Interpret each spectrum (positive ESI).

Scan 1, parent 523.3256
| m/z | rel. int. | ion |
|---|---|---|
| 59.0606 | 83 |  |
| 69.0699 | 48 | C5H9+ |
| 87.0919 | 64 |  |
| 95.0858 | 67 | C7H11+ |
| 97.0651 | 62 | C6H9O+ |
| 109.1014 | 80 | C8H13+ |
| 121.1014 | 48 | C9H13+ |
| 123.0806 | 74 |  |
| 381.3308 | 100 |  |
| 463.3031 | 56 | C25H44NaO6+ |
Interpretation: Tentative composition C27H48NaO8+. This ion alone may not settle the call. (p = 0.72). Retention time: 11.0 min.

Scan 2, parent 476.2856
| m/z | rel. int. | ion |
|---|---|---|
| 95.0858 | 49 | C7H11+ |
| 97.0652 | 97 | C6H9O+ |
| 99.0444 | 77 | C5H7O2+ |
| 101.0601 | 37 | C5H9O2+ |
| 109.0651 | 44 | C7H9O+ |
| 111.0807 | 42 | C7H11O+ |
| 113.0600 | 49 | C6H9O2+ |
| 121.1013 | 34 | C9H13+ |
| 123.0806 | 75 |  |
| 243.1594 | 100 | C13H23O4+ |
Interpretation: Tentative composition C23H42NO9+. (p = 0.55). Retention time: 11.4 min.

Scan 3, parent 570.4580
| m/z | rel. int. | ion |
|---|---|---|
| 69.0700 | 10 | C5H9+ |
| 89.0599 | 100 | C4H9O2+ |
| 95.0858 | 15 | C7H11+ |
| 97.0651 | 9 | C6H9O+ |
| 109.1014 | 16 | C8H13+ |
| 112.0872 | 9 |  |
| 123.0807 | 16 |  |
| 133.0859 | 74 | C6H13O3+ |
| 177.1123 | 27 | C8H17O4+ |
| 371.2276 | 36 | C16H35O9+ |
Interpretation: Tentative composition C29H64NO9+. (p = 0.57). Retention time: 11.5 min.

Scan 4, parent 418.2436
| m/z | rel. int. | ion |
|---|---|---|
| 95.0858 | 43 | C7H11+ |
| 97.0651 | 100 | C6H9O+ |
| 99.0444 | 84 | C5H7O2+ |
| 101.0601 | 36 | C5H9O2+ |
| 109.0650 | 43 | C7H9O+ |
| 113.0599 | 45 | C6H9O2+ |
| 115.0755 | 34 | C6H11O2+ |
| 123.0807 | 80 |  |
| 137.0959 | 32 | C9H13O+ |
| 169.0859 | 39 | C9H13O3+ |
Interpretation: Tentative composition C20H36NO8+. (p = 0.80). Retention time: 11.7 min.

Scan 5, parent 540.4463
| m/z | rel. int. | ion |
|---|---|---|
| 57.0701 | 10 | C4H9+ |
| 89.0599 | 100 |  |
| 95.0859 | 15 | C7H11+ |
| 97.0652 | 12 | C6H9O+ |
| 109.1015 | 18 | C8H13+ |
| 123.0805 | 12 |  |
| 123.1169 | 10 | C9H15+ |
| 133.0859 | 76 |  |
| 177.1122 | 19 |  |
| 327.2017 | 50 | C14H31O8+ |
Interpretation: Tentative composition C28H62NO8+. A better scan would help confirm this. (p = 0.72). Retention time: 11.1 min.
Chance of each structure for C28H58O8 [M+NH4]+: 0.29 CCCCCCCCCCCCCCOCCOCCOCCOCCOCCOCCOCCO; 0.71 something else

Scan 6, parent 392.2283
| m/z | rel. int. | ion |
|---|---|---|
| 95.0858 | 23 | C7H11+ |
| 97.0651 | 100 | C6H9O+ |
| 99.0444 | 59 | C5H7O2+ |
| 101.0601 | 41 | C5H9O2+ |
| 109.0650 | 29 | C7H9O+ |
| 111.0808 | 26 | C7H11O+ |
| 113.0600 | 60 | C6H9O2+ |
| 115.0756 | 42 | C6H11O2+ |
| 123.0806 | 47 |  |
| 169.0859 | 22 | C9H13O3+ |
Interpretation: Tentative composition C18H34NO8+. (p = 0.55). Retention time: 11.4 min.

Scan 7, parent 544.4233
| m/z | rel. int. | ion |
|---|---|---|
| 69.0699 | 63 | C5H9+ |
| 81.0701 | 48 | C6H9+ |
| 83.0856 | 56 | C6H11+ |
| 95.0858 | 76 | C7H11+ |
| 97.0652 | 49 | C6H9O+ |
| 109.1015 | 100 | C8H13+ |
| 121.1012 | 47 | C9H13+ |
| 123.0806 | 70 |  |
| 123.1171 | 52 | C9H15+ |
| 277.2163 | 56 | C18H29O2+ |
Interpretation: Tentative composition C30H58NO7+. A better scan would help confirm this. (p = 0.60). Retention time: 11.2 min.

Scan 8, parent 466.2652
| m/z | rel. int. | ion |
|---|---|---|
| 59.0494 | 20 | C3H7O+ |
| 95.0858 | 32 | C7H11+ |
| 97.0651 | 100 | C6H9O+ |
| 99.0444 | 66 | C5H7O2+ |
| 101.0601 | 37 | C5H9O2+ |
| 109.0650 | 29 | C7H9O+ |
| 111.0807 | 33 | C7H11O+ |
| 113.0599 | 45 | C6H9O2+ |
| 115.0756 | 28 | C6H11O2+ |
| 123.0806 | 48 |  |
Interpretation: C21H40NO10+; most likely C21H36O10 as [M+NH4]+. No structure assigned. (p = 0.90). Retention time: 12.1 min.

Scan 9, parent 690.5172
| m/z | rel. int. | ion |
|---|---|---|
| 60.0446 | 12 | C2H6NO+ |
| 81.0701 | 7 | C6H9+ |
| 83.0857 | 6 | C6H11+ |
| 95.0858 | 8 | C7H11+ |
| 216.1961 | 13 | C12H26NO2+ |
| 266.2843 | 22 | C18H36N+ |
| 284.2950 | 27 | C18H38NO+ |
| 464.4454 | 8 | C30H58NO2+ |
| 482.4563 | 100 | C30H60NO3+ |
| 500.4668 | 33 | C30H62NO4+ |
Interpretation: Probably HexCer 31:1;O4, C37H71NO10, as [M+H]+. (p = 0.80). Retention time: 11.8 min.

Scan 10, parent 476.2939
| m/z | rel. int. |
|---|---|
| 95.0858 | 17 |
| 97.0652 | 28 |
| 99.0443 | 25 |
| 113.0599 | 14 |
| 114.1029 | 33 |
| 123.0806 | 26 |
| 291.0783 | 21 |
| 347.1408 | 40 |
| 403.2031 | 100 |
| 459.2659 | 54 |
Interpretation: Neutral losses: NH3 to 459.2659. By mass alone: 114.1029 C5H12N3+, 113.0599 C6H9O2+, 99.0443 C5H7O2+, 97.0652 C6H9O+, 95.0858 C7H11+. Retention time: 11.0 min.

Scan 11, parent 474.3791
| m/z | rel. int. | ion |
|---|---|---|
| 81.0700 | 51 | C6H9+ |
| 83.0857 | 53 | C6H11+ |
| 95.0858 | 68 | C7H11+ |
| 97.0651 | 63 | C6H9O+ |
| 121.1013 | 64 | C9H13+ |
| 135.1167 | 61 | C10H15+ |
| 149.1325 | 50 | C11H17+ |
| 231.1593 | 77 | C12H23O4+ |
| 245.1750 | 100 | C13H25O4+ |
| 259.1904 | 68 | C14H27O4+ |
Interpretation: C26H52NO6+; most likely C26H48O6 as [M+NH4]+. No structure assigned. Likely class: Fatty Acyls. (p = 0.84). Retention time: 11.2 min.

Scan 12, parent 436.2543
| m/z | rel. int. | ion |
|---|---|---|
| 71.0492 | 19 | C4H7O+ |
| 95.0859 | 26 | C7H11+ |
| 97.0651 | 100 | C6H9O+ |
| 99.0444 | 86 | C5H7O2+ |
| 101.0601 | 40 | C5H9O2+ |
| 111.0806 | 29 | C7H11O+ |
| 113.0600 | 42 | C6H9O2+ |
| 115.0756 | 28 | C6H11O2+ |
| 123.0806 | 49 |  |
| 157.0861 | 19 | C8H13O3+ |
Interpretation: C20H38NO9+; most likely C20H34O9 as [M+NH4]+. No structure assigned. (p = 0.85). Retention time: 11.8 min.

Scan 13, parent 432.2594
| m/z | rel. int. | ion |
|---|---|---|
| 95.0858 | 38 | C7H11+ |
| 97.0651 | 100 | C6H9O+ |
| 99.0444 | 59 | C5H7O2+ |
| 101.0601 | 39 | C5H9O2+ |
| 109.0651 | 48 | C7H9O+ |
| 111.0807 | 45 | C7H11O+ |
| 113.0600 | 61 | C6H9O2+ |
| 123.0805 | 75 |  |
| 169.0859 | 61 | C9H13O3+ |
| 298.2828 | 37 |  |
Interpretation: C21H38NO8+; most likely C21H34O8 as [M+NH4]+. No structure assigned. (p = 0.79). Retention time: 11.8 min.

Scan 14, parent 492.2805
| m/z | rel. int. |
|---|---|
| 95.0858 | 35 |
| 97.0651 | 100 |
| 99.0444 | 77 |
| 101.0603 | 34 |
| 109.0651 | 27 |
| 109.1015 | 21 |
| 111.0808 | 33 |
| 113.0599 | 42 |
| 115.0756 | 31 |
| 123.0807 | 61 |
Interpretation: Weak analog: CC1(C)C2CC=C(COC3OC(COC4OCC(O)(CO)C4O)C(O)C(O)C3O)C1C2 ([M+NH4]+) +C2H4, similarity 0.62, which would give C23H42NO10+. Ranked ion formulas (unconfirmed): C23H42NO10+ (score 0.79, explains 100%); C27H42NO5S+ (score 0.15, explains 100%). The first would be C23H38O10 as [M+NH4]+. Assuming C23H42NO10+: fragments: 115.0756 C6H11O2+, 113.0599 C6H9O2+, 111.0808 C7H11O+, 109.1015 C8H13+, 109.0651 C7H9O+, 101.0603 C5H9O2+, 99.0444 C5H7O2+, 97.0651 C6H9O+, 95.0858 C7H11+. Retention time: 11.8 min.

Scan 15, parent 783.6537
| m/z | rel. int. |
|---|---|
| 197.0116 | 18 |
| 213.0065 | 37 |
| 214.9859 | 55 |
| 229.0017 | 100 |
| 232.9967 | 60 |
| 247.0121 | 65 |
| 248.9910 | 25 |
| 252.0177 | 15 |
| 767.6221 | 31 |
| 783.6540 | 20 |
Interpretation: No annotation. Retention time: 12.1 min.

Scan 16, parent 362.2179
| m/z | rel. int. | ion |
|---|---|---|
| 95.0859 | 32 | C7H11+ |
| 97.0651 | 100 | C6H9O+ |
| 99.0444 | 99 | C5H7O2+ |
| 101.0601 | 56 | C5H9O2+ |
| 109.0651 | 43 | C7H9O+ |
| 111.0808 | 42 | C7H11O+ |
| 113.0599 | 75 | C6H9O2+ |
| 115.0756 | 30 | C6H11O2+ |
| 123.0806 | 56 |  |
| 169.0859 | 56 | C9H13O3+ |
Interpretation: C17H32NO7+; most likely C17H28O7 as [M+NH4]+. No structure assigned. (p = 0.86). Retention time: 11.8 min.

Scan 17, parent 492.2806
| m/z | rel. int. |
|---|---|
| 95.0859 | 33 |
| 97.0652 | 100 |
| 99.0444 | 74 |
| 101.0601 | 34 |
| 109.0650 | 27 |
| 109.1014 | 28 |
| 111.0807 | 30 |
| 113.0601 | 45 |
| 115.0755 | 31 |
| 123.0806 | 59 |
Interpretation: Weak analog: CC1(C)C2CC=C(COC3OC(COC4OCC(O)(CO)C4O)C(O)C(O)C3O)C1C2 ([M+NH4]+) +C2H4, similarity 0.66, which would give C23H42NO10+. Ranked ion formulas (unconfirmed): C23H42NO10+ (score 0.81, explains 100%); C27H42NO5S+ (score 0.15, explains 100%). The first would be C23H38O10 as [M+NH4]+. Assuming C23H42NO10+: fragment formulas: 115.0755 C6H11O2+, 113.0601 C6H9O2+, 111.0807 C7H11O+, 109.1014 C8H13+, 109.0650 C7H9O+, 101.0601 C5H9O2+, 99.0444 C5H7O2+, 97.0652 C6H9O+, 95.0859 C7H11+. Retention time: 11.4 min.

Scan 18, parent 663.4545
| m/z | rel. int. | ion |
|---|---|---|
| 57.0702 | 14 | C4H9+ |
| 85.0762 | 13 |  |
| 87.0919 | 13 |  |
| 327.0783 | 15 | C18H16O4P+ |
| 383.1405 | 35 | C22H24O4P+ |
| 439.2029 | 61 | C26H32O4P+ |
| 495.2654 | 100 | C30H40O4P+ |
| 551.3280 | 51 | C34H48O4P+ |
| 607.3911 | 40 | C38H56O4P+ |
| 663.4540 | 19 | C42H64O4P+ (precursor) |
Interpretation: Tentatively Tris(2,4-di-tert-butylphenyl)phosphate, CC(C)(C)c1ccc(OP(=O)(Oc2ccc(C(C)(C)C)cc2C(C)(C)C)Oc2ccc(C(C)(C)C)cc2C(C)(C)C)c(C(C)(C)C)c1 (C42H63O4P, [M+H]+). Likely class: Organic phosphoric acids and derivatives. (p = 0.53). Retention time: 11.1 min.
Chance of each structure for C42H63O4P [M+H]+: 0.53 Tris(2,4-di-tert-butylphenyl)phosphate, CC(C)(C)c1ccc(OP(=O)(Oc2ccc(C(C)(C)C)cc2C(C)(C)C)Oc2ccc(C(C)(C)C)cc2C(C)(C)C)c(C(C)(C)C)c1; 0.47 something else

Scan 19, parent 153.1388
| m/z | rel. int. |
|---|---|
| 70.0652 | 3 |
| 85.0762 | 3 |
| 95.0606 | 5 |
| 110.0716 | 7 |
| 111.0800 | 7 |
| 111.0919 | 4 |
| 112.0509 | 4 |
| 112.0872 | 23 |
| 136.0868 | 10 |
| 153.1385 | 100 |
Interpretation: Tentative composition C9H17N2+. Retention time: 11.6 min.

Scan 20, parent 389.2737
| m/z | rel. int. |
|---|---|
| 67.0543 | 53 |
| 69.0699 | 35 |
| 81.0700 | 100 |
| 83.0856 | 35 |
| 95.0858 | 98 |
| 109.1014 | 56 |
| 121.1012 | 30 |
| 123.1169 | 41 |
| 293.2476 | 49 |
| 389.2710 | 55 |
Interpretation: Ranked ion formulas (unconfirmed): C21H41O4S+ (score 0.22, explains 100%). By mass alone: 123.1169 C9H15+, 121.1012 C9H13+, 109.1014 C8H13+, 95.0858 C7H11+, 83.0856 C6H11+, 81.0700 C6H9+, 69.0699 C5H9+, 67.0543 C5H7+. Retention time: 11.2 min.

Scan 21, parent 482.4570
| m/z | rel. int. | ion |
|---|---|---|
| 69.0699 | 23 | C5H9+ |
| 83.0856 | 21 | C6H11+ |
| 89.0599 | 100 |  |
| 95.0858 | 25 | C7H11+ |
| 109.1014 | 43 | C8H13+ |
| 123.1169 | 22 | C9H15+ |
| 133.0858 | 70 |  |
| 177.1122 | 23 |  |
| 283.1752 | 64 |  |
| 447.4201 | 40 | C30H55O2+ |
Interpretation: Tentative composition C30H60NO3+. (p = 0.75). Retention time: 11.7 min.

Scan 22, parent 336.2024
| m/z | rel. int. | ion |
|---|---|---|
| 95.0858 | 23 | C7H11+ |
| 97.0651 | 98 | C6H9O+ |
| 99.0444 | 42 | C5H7O2+ |
| 101.0601 | 97 | C5H9O2+ |
| 109.0651 | 33 | C7H9O+ |
| 111.0444 | 21 | C6H7O2+ |
| 115.0756 | 100 | C6H11O2+ |
| 123.0805 | 82 |  |
| 125.0598 | 29 | C7H9O2+ |
| 169.0859 | 39 | C9H13O3+ |
Interpretation: C15H30NO7+; most likely C15H26O7 as [M+NH4]+. No structure assigned. (p = 0.89). Retention time: 11.7 min.

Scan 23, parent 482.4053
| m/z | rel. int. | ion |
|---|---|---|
| 69.0699 | 6 | C5H9+ |
| 89.0599 | 100 |  |
| 95.0858 | 8 | C7H11+ |
| 97.0652 | 9 | C6H9O+ |
| 109.1015 | 8 | C8H13+ |
| 123.0806 | 6 |  |
| 130.0863 | 7 |  |
| 133.0859 | 66 |  |
| 177.1123 | 20 |  |
| 283.1754 | 62 | C12H27O7+ |
Interpretation: C25H56NO7+; most likely C25H52O7 as [M+NH4]+. No structure assigned. (p = 0.84). Retention time: 11.1 min.
Chance of each structure for C25H52O7 [M+NH4]+: 0.13 CCCCCCCCCCCCCOCCOCCOCCOCCOCCOCCO; 0.07 CCCCCCCCCCCC(C)OCCOCCOCCOCCOCCOCCO (in silico); 0.80 something else

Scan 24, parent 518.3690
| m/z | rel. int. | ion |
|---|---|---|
| 69.0699 | 9 | C5H9+ |
| 81.0701 | 10 | C6H9+ |
| 95.0859 | 13 | C7H11+ |
| 97.0651 | 13 | C6H9O+ |
| 109.1015 | 11 | C8H13+ |
| 121.1012 | 8 | C9H13+ |
| 123.0806 | 12 |  |
| 151.0967 | 9 | C6H15O4+ |
| 159.0652 | 100 | C7H11O4+ |
| 381.3000 | 43 | C23H41O4+ |
Interpretation: C27H52NO8+; most likely C27H48O8 as [M+NH4]+. No structure assigned. (p = 0.77). Retention time: 11.1 min.
Chance of each structure for C27H48O8 [M+NH4]+: 0.18 2,3-diacetyloxypropyl 9-acetyloxyoctadecanoate, CCCCCCCCCC(CCCCCCCC(=O)OCC(COC(C)=O)OC(C)=O)OC(C)=O; 0.15 2,3-diacetyloxypropyl 12-acetyloxyoctadecanoate, CCCCCCC(CCCCCCCCCCC(=O)OCC(COC(C)=O)OC(C)=O)OC(C)=O; 0.10 2,3-diacetyloxypropyl 10-acetyloxyoctadecanoate, CCCCCCCCC(CCCCCCCCC(=O)OCC(COC(C)=O)OC(C)=O)OC(C)=O; 0.08 1,3-diacetyloxypropan-2-yl 9-acetyloxyoctadecanoate, CCCCCCCCCC(CCCCCCCC(=O)OC(COC(C)=O)COC(C)=O)OC(C)=O; 0.07 2,3-diacetyloxypropyl 3-acetyloxyoctadecanoate, CCCCCCCCCCCCCCCC(CC(=O)OCC(COC(C)=O)OC(C)=O)OC(C)=O; 0.42 something else

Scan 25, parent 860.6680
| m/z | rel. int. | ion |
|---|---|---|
| 71.0856 | 38 | C5H11+ |
| 83.0857 | 19 | C6H11+ |
| 85.1014 | 22 | C6H13+ |
| 89.0599 | 100 | C4H9O2+ |
| 95.0859 | 23 | C7H11+ |
| 97.1015 | 18 | C7H13+ |
| 109.1016 | 21 | C8H13+ |
| 123.0807 | 17 |  |
| 133.0859 | 57 | C6H13O3+ |
| 177.1120 | 23 | C8H17O4+ |
Interpretation: C44H94NO14+; most likely C44H90O14 as [M+NH4]+. No structure assigned. (p = 0.84). Retention time: 12.0 min.
Chance of each structure for C44H90O14 [M+NH4]+: 0.51 CCCCCCCCCCCCCCCCCCOCCOCCOCCOCCOCCOCCOCCOCCOCCOCCOCCOCCOCCO; 0.49 something else

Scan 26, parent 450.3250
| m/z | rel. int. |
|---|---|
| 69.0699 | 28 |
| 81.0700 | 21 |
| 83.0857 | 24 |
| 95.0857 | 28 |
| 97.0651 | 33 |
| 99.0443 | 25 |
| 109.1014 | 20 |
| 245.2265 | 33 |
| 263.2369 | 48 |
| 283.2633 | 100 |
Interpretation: Ranked ion formulas (unconfirmed): C23H48NO5S+ (score 0.36, explains 93%). By mass alone: 109.1014 C8H13+, 99.0443 C5H7O2+, 97.0651 C6H9O+, 95.0857 C7H11+, 83.0857 C6H11+, 81.0700 C6H9+, 69.0699 C5H9+. Retention time: 11.1 min.

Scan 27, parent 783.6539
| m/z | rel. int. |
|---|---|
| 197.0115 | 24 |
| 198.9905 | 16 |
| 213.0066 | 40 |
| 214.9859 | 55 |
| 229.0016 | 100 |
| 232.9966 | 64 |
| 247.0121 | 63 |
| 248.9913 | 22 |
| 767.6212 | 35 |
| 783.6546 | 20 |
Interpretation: Not annotated. Retention time: 11.7 min.

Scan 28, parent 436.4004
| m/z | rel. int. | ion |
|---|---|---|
| 57.0701 | 54 | C4H9+ |
| 71.0856 | 46 | C5H11+ |
| 85.1014 | 35 | C6H13+ |
| 89.0599 | 100 |  |
| 97.0651 | 27 | C6H9O+ |
| 99.0444 | 28 | C5H7O2+ |
| 133.0859 | 28 |  |
| 145.1224 | 18 | C8H17O2+ |
| 195.1225 | 21 | C8H19O5+ |
| 419.3729 | 20 | C24H51O5+ |
Interpretation: [M+NH4]+ of C24H50O5; a weak lead is 1-[2-[2-[2-(2-butoxyethoxy)ethoxy]ethoxy]ethoxy]dodecane, CCCCCCCCCCCCOCCOCCOCCOCCOCCCC or something close to it. Likely class: Organooxygen compounds. (p = 0.62). Retention time: 11.5 min.
Chance of each structure for C24H50O5 [M+NH4]+: 0.62 1-[2-[2-[2-(2-butoxyethoxy)ethoxy]ethoxy]ethoxy]dodecane, CCCCCCCCCCCCOCCOCCOCCOCCOCCCC; 0.38 something else

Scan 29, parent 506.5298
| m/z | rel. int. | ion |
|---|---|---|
| 57.0702 | 19 | C4H9+ |
| 69.0699 | 14 | C5H9+ |
| 83.0857 | 14 | C6H11+ |
| 95.0858 | 14 | C7H11+ |
| 97.0651 | 25 | C6H9O+ |
| 99.0444 | 17 |  |
| 123.0805 | 16 |  |
| 268.3000 | 62 | C18H38N+ |
| 297.2791 | 66 |  |
| 506.5289 | 100 | C34H68NO+ (precursor) |
Interpretation: Tentative composition C34H68NO+. (p = 0.55). Retention time: 12.1 min.
Chance of each structure for C34H67NO [M+H]+: 0.46 N-[(Z)-octadec-9-enyl]hexadecanamide, CCCCCCCCC=CCCCCCCCCNC(=O)CCCCCCCCCCCCCCC; 0.54 something else

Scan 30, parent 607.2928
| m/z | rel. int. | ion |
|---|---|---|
| 59.0606 | 10 | C2H7N2+ |
| 85.0762 | 9 | C4H9N2+ |
| 87.0918 | 8 | C4H11N2+ |
| 95.0860 | 7 | C7H11+ |
| 97.0652 | 7 | C6H9O+ |
| 123.0419 | 7 | C5H5N3O+• |
| 123.0807 | 7 |  |
| 461.2334 | 8 |  |
| 547.2701 | 62 | C34H35N4O3+ |
| 607.2914 | 100 | C36H39N4O5+ (precursor) |
Interpretation: Tentative composition C36H39N4O5+. (p = 0.53). Retention time: 11.4 min.

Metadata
Listed for the study as a whole: environmental samples, Synechococcus
Instrument: Q Exactive
Method: positive mode, Q Exactive, MS2 DDA
Material: marine DOM extract with 15 ug/mL algae extract added
Project: DOM LCMS Interlab Ring Trial - Lab 2
